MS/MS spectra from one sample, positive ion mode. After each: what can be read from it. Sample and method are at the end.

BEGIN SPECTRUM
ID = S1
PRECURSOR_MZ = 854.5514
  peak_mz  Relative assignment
 184.0727        13
 618.1838         4
 671.4940         2
 794.5241         3
 796.5533         3
 812.2195         5
 812.5443        80 C44H79NO10P+ loss of C2H2O
 836.5446         3 C46H79NO10P+ loss of H2O
 854.5554       100 precursor
END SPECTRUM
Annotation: Ion formula probably C46H81NO11P+. A better scan would help confirm this. tR 238 s.
Ranked candidates for C46H80NO11P [M+H]+: CCC=CCC(O)C=CC1C2CC(OO2)C1CC=CCCCC(=O)OC(COC(=O)CCCCCCCC=CCCCCCCCC)COP(=O)([O-])OCC[N+](C)(C)C, p=0.11 | PC(18:4(6Z,9Z,12Z,15Z)/PGF1alpha), CCC=CCC=CCC=CCC=CCCCCC(=O)OCC(COP(=O)([O-])OCC[N+](C)(C)C)OC(=O)CCCCCCC1C(O)CC(O)C1C=CC(O)CCCCC, p=0.05 | not listed, p=0.84

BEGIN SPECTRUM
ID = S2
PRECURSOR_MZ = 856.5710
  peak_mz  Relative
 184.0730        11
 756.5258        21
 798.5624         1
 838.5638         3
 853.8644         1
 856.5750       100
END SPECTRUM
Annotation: Ion formula probably C46H83NO11P+. tR 241 s.

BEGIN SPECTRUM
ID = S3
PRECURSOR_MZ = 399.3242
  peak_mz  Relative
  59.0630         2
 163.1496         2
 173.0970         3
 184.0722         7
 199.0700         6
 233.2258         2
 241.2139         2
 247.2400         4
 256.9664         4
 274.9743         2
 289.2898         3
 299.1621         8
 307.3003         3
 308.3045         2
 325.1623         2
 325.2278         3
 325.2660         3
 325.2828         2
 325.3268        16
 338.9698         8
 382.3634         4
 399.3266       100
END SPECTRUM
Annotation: No confident formula. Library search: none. tR 242 s.

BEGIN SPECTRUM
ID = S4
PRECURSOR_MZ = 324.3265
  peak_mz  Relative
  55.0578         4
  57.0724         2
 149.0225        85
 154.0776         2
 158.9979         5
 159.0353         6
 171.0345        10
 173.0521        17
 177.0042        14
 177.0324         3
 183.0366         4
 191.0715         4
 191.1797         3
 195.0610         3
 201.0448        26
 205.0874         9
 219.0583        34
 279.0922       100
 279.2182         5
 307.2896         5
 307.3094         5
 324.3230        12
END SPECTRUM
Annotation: Ion formula probably C21H42NO+. A better scan would help confirm this. Some main peaks are unassigned, so the spectrum may be mixed. tR 244 s.

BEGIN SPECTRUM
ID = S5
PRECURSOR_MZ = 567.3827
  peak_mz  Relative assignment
 195.0327         9 C6H11O5S+
 196.0338         7
 197.0400         8
 269.0050        12
 279.1604         9 C16H23O4+
 301.1374         7
 311.0164        13
 312.3034        11
 324.3246         9
 369.3432         8
 369.3817         9
 370.3568        32
 372.0550        17
 373.0645        24
 391.2848        21 C22H40NaO4+ loss of C7H16N2OS
 413.2696        68 C21H42NaO4S+ loss of C8H14N2O
 449.0152        12
 449.0373        12
 449.2668        10
 449.3336        97
 509.2995        41
 567.3818       100 precursor
END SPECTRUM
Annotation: Ion formula probably C29H56N2NaO5S+. Another ion of the same compound would help confirm this. tR 245 s.

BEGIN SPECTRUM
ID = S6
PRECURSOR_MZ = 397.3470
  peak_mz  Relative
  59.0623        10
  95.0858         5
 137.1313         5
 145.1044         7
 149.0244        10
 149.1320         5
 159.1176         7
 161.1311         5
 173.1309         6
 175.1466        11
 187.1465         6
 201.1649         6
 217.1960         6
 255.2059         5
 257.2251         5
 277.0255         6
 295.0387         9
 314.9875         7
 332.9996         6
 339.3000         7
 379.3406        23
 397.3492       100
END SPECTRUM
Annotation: Ion formula probably C28H45O+. tR 257 s.

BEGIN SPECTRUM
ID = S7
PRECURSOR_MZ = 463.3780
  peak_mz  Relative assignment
  59.0633         3
 139.0751         7 C8H11O2+
 167.0721         3
 195.0372         6
 257.2303         3
 271.2467         4
 295.0380         7
 332.9975         5
 339.3116         3
 347.3382         4
 379.3419        11
 380.3151         3
 385.3549         3
 396.9854         3
 397.0851         3
 397.2617         3
 397.3192         9
 397.3492        31 C28H45O+ loss of CH6O3
 403.3556         3 C27H47O2+ loss of C2H4O2
 417.3758         9 C28H49O2+ loss of CH2O2
 445.3702        23 C29H49O3+ loss of H2O
 463.3793       100 precursor
END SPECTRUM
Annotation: Ion formula probably C29H51O4+. tR 257 s.
Ranked candidates for C29H50O4 [M+H]+: Alpha-Tocospiro A, CC(=O)C1(O)C(C)=C(C)C(=O)C12CCC(C)(CCCC(C)CCCC(C)CCCC(C)C)O2, p=0.08 | CC(=O)OCC(C)CCCC(C)C1CC(O)C2C3CCC4CC(O)CCC4(C)C3CCC12C, p=0.03 | 5alpha,6beta-dihydroxycholestan-3beta-yl acetate, CC(=O)OC1CCC2(C)C3CCC4(C)C(C(C)CCCC(C)C)CCC4C3CC(O)C2(O)C1, p=0.03 | not listed, p=0.86

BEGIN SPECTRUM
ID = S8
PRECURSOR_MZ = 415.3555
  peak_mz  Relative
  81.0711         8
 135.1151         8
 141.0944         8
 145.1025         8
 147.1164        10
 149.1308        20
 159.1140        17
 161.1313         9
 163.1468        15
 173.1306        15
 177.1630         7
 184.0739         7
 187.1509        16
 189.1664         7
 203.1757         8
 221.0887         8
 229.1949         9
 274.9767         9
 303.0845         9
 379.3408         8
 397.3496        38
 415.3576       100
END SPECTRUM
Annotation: Ion formula C28H47O2+; adduct and structure open. A better scan would help confirm this. tR 259 s.

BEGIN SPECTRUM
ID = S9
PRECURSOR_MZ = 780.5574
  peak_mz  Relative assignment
 184.0729        69
 269.0031         8
 364.2618         9 C18H39NO4P+
 377.2733        11 C26H35NO+•
 399.2547        23 C25H35O4+
 417.2618        13 C18H42O8P+
 441.9871        23
 459.2754        11
 522.2607         6
 540.2729        11 C27H43NO8P+
 571.1810         4
 571.3015       100
 571.4677         7
 597.4981        10
 621.4893        11
 639.5001        47
 721.4418         4
 721.4784        12 C41H70O8P+ loss of C3H9N
 722.4821         4
 744.5032        10
 762.5101        50
 778.0688         8
END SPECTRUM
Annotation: Ion formula probably C44H79NO8P+. A better scan would help confirm this. tR 263 s.

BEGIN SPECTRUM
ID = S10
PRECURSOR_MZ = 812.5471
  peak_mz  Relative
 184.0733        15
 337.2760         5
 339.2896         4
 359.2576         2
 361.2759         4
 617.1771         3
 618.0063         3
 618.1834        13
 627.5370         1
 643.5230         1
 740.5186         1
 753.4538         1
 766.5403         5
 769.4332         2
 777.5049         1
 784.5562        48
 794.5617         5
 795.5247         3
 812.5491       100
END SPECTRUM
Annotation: Ion formula probably C44H79NO10P+. tR 283 s.

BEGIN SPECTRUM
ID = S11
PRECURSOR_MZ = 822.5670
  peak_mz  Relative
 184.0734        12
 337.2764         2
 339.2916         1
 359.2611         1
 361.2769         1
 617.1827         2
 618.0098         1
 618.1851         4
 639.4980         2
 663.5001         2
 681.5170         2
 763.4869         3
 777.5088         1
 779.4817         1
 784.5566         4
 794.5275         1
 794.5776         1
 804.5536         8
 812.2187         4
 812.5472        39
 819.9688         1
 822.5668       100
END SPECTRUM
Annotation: Ion formula probably C46H81NO9P+. tR 283 s.

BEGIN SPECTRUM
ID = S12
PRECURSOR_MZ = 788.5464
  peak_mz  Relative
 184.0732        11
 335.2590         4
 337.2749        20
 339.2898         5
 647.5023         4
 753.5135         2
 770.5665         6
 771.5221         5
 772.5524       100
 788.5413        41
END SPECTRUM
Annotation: Ion formula C42H79NO10P+; adduct and structure open. A better scan would help confirm this. tR 286 s.

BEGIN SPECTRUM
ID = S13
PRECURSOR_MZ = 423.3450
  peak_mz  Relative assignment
  57.0735         7
 151.0749        23 C9H11O2+
 163.0753         9 C10H11O2+
 165.0904        36 C10H13O2+
 177.0910        28 C11H13O2+
 179.1060         9 C11H15O2+
 191.1061        12 C12H15O2+
 205.1210         8
 233.1532         6
 247.1709         7
 251.1660         8 C15H23O3+ loss of C11H24O
 265.1809        10 C16H25O3+ loss of C10H22O
 279.1948         8 C17H27O3+ loss of C9H20O
 293.2144        11
 307.2280        10 C19H31O3+ loss of C7H16O
 321.2450        11
 335.2592         6 C21H35O3+ loss of C5H12O
 355.3008         9 C25H39O+ loss of CH8O3
 373.3123        22 C25H41O2+ loss of CH6O2
 391.3220        19 C25H43O3+ loss of CH4O
 405.3368        24 C26H45O3+ loss of H2O
 423.3504       100 precursor
END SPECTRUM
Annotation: Ion formula probably C26H47O4+. tR 297 s.

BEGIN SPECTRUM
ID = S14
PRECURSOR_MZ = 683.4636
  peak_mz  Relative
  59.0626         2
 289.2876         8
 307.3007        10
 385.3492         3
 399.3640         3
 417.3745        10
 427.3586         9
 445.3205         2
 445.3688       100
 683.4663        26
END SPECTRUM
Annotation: Formula candidates: C40H63N2O7+ (83% of fragment height). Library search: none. tR 298 s.

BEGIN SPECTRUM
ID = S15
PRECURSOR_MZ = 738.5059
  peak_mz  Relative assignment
 151.1096         1
 184.0722        12
 203.1450         1
 217.1584         1
 279.2694         2
 313.2764         3
 364.2623         2
 375.2533        17 C23H35O4+
 438.2970         1
 498.2707         1
 590.4569         1
 597.4891        19 C39H65O4+ loss of C2H8NO4P
 608.2841         1
 608.3632         1
 608.3870         1
 608.4109         1
 608.4695        42
 608.5212         1
 720.4696         2
 738.5089       100 precursor
END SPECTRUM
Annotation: Ion formula probably C41H73NO8P+. Class: Glycerophospholipids. tR 300 s.

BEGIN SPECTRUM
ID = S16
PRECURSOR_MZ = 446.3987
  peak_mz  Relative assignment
 139.0746        15 C8H11O2+
 140.0790         5
 149.1322         3
 150.1341         3
 163.1479         4 C12H19+
 164.1058         4
 165.0902         3
 193.0853         3
 194.0888         3
 203.1297         2
 289.2904         3
 290.2948        10
 307.3003         4
 308.3042        15
 385.2747        26
 385.3478         5 C27H45O+ loss of C2H7NO
 386.3493         2
 413.3627         3
 418.3769         8
 425.2639         3
 425.3417        26
 428.3890       100 C29H50NO+ loss of H2O
END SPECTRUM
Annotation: Ion formula probably C29H52NO2+. A better scan would help confirm this. tR 302 s.

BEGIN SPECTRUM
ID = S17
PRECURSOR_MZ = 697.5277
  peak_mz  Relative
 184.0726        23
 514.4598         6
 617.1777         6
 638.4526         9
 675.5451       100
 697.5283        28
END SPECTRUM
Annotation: Ion formula C37H75N2NaO6P+; adduct and structure open. Another ion of the same compound would help confirm this. Some main peaks are unassigned, so the spectrum may be mixed. tR 309 s.

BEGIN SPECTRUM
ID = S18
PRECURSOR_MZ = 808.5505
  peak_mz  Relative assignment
 623.5057       100
 778.5419        13 C44H77NO8P+ loss of CH2O
END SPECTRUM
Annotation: Ion formula probably C45H79NO9P+. tR 310 s.

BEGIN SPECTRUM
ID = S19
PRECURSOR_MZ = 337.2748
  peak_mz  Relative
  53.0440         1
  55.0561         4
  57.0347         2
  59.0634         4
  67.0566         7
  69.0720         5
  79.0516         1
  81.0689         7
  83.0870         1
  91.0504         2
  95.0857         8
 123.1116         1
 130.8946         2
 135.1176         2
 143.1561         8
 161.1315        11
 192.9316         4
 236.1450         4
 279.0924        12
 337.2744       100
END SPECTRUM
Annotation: Ion formula C21H37O3+; adduct and structure open. May be an in-source fragment. tR 311 s.

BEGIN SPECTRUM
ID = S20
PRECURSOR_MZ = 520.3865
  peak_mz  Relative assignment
  59.0593         3
 108.0441         6 C6H6NO+
 133.1006        11 C10H13+
 135.1158        18
 147.1181        29 C11H15+
 149.1340         3
 152.0347        39 C7H6NO3+
 161.1322        28 C12H17+
 369.3513       100 C27H45+ loss of C4H9NO3S
END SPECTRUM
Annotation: Ion formula probably C31H54NO3S+. Class: Steroids and steroid derivatives. tR 314 s.

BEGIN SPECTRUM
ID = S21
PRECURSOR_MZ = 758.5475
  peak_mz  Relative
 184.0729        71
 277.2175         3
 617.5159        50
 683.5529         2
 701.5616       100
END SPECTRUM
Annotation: Formula candidates: C45H77NO6P+ (93% of fragment height). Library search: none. tR 315 s.

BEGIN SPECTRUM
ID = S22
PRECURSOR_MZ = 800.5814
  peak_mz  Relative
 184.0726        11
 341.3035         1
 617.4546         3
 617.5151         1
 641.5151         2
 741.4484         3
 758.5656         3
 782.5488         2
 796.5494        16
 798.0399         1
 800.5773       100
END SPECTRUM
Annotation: Ion formula probably C44H83NO9P+. tR 316 s.

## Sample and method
Source: Rattus norvegicus
Preparation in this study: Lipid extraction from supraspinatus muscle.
Material: supraspinatus muscle
Time: 30 days after surgery
Setting: right shoulder
Health: rotator cuff tear
Data set: Metabolomics Workbench ST000666 - GNPS - Rat Rotator Cuff Lipidomics
Accession: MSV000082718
